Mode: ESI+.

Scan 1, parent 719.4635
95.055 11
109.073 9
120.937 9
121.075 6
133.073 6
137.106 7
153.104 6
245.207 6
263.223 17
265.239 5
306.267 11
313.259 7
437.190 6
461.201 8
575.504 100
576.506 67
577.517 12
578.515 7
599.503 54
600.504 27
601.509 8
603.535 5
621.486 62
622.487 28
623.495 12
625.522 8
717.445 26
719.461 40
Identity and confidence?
C39H69NaO8P+; most likely C39H69O8P as [M+Na]+. No structure assigned. A better scan would help confirm this. (p = 0.78). It comes off at 433 s.
Peak formulas, by exact mass: 719.461 precursor | 621.486 C39H66NaO4+ | 599.503 C37H68NaO4+ | 577.517 C37H69O4+ | 575.504 C37H67O4+

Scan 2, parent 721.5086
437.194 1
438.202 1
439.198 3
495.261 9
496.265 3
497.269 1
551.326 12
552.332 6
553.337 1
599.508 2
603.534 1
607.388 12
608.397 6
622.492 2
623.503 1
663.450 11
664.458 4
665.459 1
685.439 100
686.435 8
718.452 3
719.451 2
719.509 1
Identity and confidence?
Ion formula probably C44H70N2O4P+. This ion alone may not settle the call. Much of the strong signal is not assigned to this ion. It comes off at 509 s.

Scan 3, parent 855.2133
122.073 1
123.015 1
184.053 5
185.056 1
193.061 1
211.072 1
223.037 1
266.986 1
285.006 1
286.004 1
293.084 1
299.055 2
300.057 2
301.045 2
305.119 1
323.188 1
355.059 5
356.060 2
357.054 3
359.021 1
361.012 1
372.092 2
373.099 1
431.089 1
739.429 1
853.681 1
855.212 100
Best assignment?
Ion formula probably C42H40NaO18+. (p = 0.82). It comes off at 461 s.
Peak formulas, by exact mass: 855.212 precursor | 359.021 C11H12NaO12+ | 305.119 C20H17O3+ | 299.055 C16H11O6+ | 293.084 C9H18NaO9+ | 285.006 C5H10NaO12+ | 223.037 C12H8NaO3+ | 211.072 C12H12NaO2+ | 184.053 C12H8O2+• | 122.073 C8H10O+•

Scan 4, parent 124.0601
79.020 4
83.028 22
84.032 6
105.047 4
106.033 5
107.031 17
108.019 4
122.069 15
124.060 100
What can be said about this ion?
Ion formula probably C2H7N5Na+. A better scan would help confirm this. It comes off at 556 s.

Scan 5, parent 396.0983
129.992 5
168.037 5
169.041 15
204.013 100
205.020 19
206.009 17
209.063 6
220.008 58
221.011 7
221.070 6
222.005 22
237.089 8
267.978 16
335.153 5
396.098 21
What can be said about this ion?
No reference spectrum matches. Candidate ion formulas, none certain: C19H18F3NO3P+ (score 0.24, explains 92%). It comes off at 219 s.

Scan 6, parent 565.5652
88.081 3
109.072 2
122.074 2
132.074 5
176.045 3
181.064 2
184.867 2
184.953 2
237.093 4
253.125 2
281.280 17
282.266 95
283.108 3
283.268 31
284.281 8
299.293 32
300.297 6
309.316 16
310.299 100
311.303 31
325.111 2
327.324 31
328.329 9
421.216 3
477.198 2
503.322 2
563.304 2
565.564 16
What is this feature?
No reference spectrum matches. Candidate ion formulas, none certain: C36H73N2O2+ (score 0.12, explains 51%). It comes off at 437 s.

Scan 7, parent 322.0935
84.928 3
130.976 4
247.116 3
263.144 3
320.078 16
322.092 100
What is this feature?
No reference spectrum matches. Candidate ion formulas, none certain: C16H20NO2S2+ (score 0.13, explains 51%). It comes off at 255 s.

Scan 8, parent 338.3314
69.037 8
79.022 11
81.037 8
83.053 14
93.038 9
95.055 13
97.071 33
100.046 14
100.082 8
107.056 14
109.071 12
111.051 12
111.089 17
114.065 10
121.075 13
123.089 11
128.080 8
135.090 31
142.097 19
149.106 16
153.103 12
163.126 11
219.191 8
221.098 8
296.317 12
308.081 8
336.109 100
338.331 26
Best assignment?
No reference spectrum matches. No formula scored well. It comes off at 407 s.

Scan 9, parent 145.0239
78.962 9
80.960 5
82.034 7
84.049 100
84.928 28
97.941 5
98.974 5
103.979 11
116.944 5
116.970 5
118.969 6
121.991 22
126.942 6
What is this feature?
Reads as inorganic or metal-containing ion. (p = 0.65). It comes off at 13 s.

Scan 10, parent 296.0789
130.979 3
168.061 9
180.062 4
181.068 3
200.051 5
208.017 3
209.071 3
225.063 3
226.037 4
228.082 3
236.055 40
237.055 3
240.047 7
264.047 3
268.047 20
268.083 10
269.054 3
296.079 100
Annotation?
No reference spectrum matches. No formula scored well. Precursor loses CO to 268.083, C2H4 to 268.047. It comes off at 128 s.

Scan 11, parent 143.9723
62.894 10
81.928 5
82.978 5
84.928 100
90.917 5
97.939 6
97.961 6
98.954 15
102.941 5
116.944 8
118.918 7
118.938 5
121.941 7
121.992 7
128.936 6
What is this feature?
Reads as inorganic or metal-containing ion. (p = 0.80). It comes off at 567 s.

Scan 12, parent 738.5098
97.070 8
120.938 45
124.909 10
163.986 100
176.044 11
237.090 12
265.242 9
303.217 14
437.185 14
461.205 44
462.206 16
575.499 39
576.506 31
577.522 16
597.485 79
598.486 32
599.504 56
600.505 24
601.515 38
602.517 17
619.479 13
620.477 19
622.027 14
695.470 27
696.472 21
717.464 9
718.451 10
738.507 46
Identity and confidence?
Ion formula probably C39H74NNaO8P+. This ion alone may not settle the call. (p = 0.86). It comes off at 421 s.
Peak formulas, by exact mass: 738.507 precursor | 620.477 C35H68NNaO4P+ | 601.515 C37H70NaO4+ | 577.522 C37H69O4+ | 575.499 C35H68NaO4+ | 303.217 C16H31O5+ | 237.090 C16H13O2+ | 176.044 C4H12NNaO3P+

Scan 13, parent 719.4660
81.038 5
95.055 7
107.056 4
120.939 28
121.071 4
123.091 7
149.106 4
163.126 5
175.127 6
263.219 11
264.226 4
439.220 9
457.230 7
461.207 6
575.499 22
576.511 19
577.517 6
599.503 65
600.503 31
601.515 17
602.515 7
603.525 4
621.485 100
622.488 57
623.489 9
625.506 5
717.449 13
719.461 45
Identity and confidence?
Ion formula probably C39H69NaO8P+. (p = 0.51). It comes off at 389 s.
Peak formulas, by exact mass: 719.461 precursor | 621.485 C39H66NaO4+ | 599.503 C37H68NaO4+ | 577.517 C37H69O4+ | 461.207 C23H35NaO6P+ | 439.220 C21H37NaO6P+

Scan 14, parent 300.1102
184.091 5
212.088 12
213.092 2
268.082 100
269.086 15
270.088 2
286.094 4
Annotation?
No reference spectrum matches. No formula scored well. It comes off at 250 s.

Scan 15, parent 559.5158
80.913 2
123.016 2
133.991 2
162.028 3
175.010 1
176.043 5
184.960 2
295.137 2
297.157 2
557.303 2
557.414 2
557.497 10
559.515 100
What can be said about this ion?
Reads as inorganic or metal-containing ion. A better scan would help confirm this. (p = 0.78). It comes off at 503 s.

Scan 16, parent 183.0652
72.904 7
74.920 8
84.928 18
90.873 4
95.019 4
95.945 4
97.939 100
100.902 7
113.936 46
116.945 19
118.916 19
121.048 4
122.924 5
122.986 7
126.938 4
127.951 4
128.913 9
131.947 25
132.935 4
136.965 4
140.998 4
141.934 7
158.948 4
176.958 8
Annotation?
Reads as inorganic or metal-containing ion. (p = 0.80). It comes off at 592 s.

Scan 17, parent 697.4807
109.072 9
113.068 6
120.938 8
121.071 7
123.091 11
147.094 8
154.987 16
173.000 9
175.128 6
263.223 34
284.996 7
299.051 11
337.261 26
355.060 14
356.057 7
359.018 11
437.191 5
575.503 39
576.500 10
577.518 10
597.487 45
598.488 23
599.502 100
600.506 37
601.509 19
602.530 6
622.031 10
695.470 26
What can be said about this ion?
C39H70O8P+; most likely C39H69O8P as [M+H]+. No structure assigned. (p = 0.90). It comes off at 416 s.
Peak formulas, by exact mass: 599.502 C39H67O4+ | 597.487 C39H65O4+ | 577.518 C37H69O4+ | 575.503 C37H67O4+ | 263.223 C14H31O4+ | 173.000 C6H6O4P+

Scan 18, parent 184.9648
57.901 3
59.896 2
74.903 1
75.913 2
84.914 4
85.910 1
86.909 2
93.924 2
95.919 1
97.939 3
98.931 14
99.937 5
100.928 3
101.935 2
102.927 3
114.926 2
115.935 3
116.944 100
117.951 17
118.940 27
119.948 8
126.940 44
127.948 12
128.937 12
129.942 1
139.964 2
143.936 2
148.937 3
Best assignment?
Reads as inorganic or metal-containing ion. (p = 0.80). It comes off at 560 s.

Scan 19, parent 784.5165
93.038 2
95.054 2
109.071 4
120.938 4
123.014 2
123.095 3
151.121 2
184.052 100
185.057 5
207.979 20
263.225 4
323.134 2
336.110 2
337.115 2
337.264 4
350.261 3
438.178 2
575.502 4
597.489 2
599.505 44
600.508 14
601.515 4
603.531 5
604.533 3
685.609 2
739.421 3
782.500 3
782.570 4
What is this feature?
A weak lead: PS 34:1, C40H76NO10P, [M+Na]+. This ion alone may not settle the call. (p = 0.61). It comes off at 380 s.
Peak formulas, by exact mass: 603.531 C37H72NaO4+ | 601.515 C37H70NaO4+ | 599.505 C39H67O4+

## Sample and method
Mass spectrometer: impact HD
Run type: pooled QC
Project: Mount Pisgah Mushrooms 2019 Samples
Keywords: Mushrooms, Mount Pisgah
Repository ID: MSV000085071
